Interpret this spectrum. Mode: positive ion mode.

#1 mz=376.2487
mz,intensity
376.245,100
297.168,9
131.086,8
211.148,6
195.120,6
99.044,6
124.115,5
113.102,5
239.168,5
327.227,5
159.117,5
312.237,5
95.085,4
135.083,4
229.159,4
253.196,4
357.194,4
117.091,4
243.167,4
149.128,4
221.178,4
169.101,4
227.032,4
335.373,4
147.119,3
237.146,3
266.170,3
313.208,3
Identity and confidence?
Tentative composition C22H34NO4+. tR 262 s.

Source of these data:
Organism: Homo sapiens
Instrument: maXis
Study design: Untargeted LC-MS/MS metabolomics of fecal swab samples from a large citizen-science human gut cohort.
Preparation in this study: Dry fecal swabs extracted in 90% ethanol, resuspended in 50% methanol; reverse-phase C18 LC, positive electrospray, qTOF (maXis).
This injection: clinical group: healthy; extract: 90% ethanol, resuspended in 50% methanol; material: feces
Dataset: AmericanGut3K dataset
Tags: Fecal
Repository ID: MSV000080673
